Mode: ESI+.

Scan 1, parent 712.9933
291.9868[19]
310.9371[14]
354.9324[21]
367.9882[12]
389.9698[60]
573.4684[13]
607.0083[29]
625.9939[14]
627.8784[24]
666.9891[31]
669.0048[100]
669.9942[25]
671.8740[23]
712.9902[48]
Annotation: Losses from the precursor: CO2 to 669.0048, CH2O2 to 666.9891. Retention 913 s.

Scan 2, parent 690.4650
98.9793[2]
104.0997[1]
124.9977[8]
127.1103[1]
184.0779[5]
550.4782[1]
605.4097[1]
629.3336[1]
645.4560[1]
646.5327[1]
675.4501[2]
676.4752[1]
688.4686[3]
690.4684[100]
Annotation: Ion formula probably C36H69NO9P+. Retention 695 s.

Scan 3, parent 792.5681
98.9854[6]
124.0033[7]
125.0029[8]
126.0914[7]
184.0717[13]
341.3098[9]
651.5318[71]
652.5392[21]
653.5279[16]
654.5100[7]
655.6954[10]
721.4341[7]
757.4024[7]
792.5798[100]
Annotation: Ion formula probably C42H83NO10P+. Retention 645 s.
Peak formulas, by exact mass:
m/z 792.5798 precursor
m/z 652.5392 C39H75NO4P+
m/z 184.0717 C5H15NO4P+
m/z 126.0914 C7H12NO+

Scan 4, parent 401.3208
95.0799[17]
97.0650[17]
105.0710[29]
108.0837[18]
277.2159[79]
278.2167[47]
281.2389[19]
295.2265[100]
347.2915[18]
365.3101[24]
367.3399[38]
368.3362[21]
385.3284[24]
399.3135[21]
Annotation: Losses from the precursor: 3 H2O to 347.2915. Fragments with one fitting formula: 97.0650 C6H9O+. Retention 672 s.

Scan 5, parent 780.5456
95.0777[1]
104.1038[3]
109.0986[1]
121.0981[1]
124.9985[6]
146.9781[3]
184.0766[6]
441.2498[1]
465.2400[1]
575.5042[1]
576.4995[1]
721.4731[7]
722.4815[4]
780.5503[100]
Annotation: Probably PC 36:5, C44H78NO8P, as [M+H]+. Retention 700 s.
Peak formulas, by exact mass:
m/z 780.5503 precursor
m/z 722.4815 C41H71O8P+•
m/z 721.4731 C41H70O8P+
m/z 465.2400 C25H38O6P+
m/z 124.9985 C2H6O4P+

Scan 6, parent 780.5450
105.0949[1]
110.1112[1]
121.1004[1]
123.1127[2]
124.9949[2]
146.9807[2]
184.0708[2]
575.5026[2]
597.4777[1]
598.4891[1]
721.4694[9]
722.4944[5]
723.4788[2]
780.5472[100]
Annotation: Probably PC 34:2, C42H80NO8P, as [M+Na]+. Retention 906 s.
Peak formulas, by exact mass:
m/z 780.5472 precursor
m/z 723.4788 C38H71NNaO8P+•
m/z 721.4694 C39H71NaO8P+
m/z 146.9807 C2H5NaO4P+
m/z 121.1004 C9H13+

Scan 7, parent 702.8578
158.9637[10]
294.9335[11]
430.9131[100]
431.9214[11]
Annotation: Probably not a sample metabolite as such: salt cluster ion, C10H10O20Na11+. Retention 823 s.

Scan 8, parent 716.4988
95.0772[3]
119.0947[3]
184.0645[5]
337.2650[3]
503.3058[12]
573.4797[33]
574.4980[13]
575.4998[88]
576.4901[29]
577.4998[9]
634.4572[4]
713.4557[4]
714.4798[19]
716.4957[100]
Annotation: Tentative formulas, best first: C42H71NO6P+ 0.11. Retention 666 s.

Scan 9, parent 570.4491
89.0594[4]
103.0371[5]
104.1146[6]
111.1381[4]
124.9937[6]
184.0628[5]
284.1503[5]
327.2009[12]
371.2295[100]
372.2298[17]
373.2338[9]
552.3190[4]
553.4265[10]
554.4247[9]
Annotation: Ion formula probably C36H60NO4+. Some main peaks are unassigned, so the spectrum may be mixed. Retention 636 s.

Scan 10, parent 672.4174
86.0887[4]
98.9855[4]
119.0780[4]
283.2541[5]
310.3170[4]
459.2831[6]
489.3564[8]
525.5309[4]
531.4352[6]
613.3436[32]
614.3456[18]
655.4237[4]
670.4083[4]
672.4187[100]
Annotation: Probably PC 25:1;O, C33H64NO9P, as [M+Na]+. Retention 687 s.
Peak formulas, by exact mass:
m/z 672.4187 precursor
m/z 613.3436 C30H55NaO9P+
m/z 531.4352 C32H60NaO4+

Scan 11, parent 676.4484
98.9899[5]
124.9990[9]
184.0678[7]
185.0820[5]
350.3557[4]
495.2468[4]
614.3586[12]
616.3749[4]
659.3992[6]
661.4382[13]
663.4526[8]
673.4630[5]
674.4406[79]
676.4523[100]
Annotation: Ion formula probably C35H67NO9P+. Retention 687 s.

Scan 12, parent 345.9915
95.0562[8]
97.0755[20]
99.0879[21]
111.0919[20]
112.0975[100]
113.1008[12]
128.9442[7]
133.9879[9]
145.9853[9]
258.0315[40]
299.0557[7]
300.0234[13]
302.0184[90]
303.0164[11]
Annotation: Fragments with one fitting formula: 111.0919 C6H11N2+, 97.0755 C5H9N2+. Retention 964 s.

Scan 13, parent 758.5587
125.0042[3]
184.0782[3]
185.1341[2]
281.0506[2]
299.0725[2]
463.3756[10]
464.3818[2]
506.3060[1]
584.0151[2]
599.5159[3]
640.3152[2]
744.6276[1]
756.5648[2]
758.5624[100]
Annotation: Ion formula probably C42H81NO8P+. This scan alone may not settle the call. Retention 727 s.

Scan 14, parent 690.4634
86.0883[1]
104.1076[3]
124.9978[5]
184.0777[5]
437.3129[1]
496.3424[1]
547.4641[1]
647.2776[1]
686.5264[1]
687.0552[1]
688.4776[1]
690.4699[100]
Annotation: Ion formula probably C36H69NO9P+. Retention 665 s.

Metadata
Organism: Homo sapiens
Instrument: micrOTOF-Q II
Study design: Metabolomics and lipidomics of cells infected with SARS-CoV-2 to find biomarkers of the inflammatory condition.
Method: HPLC-MS, micrOTOF-Q II
Dataset: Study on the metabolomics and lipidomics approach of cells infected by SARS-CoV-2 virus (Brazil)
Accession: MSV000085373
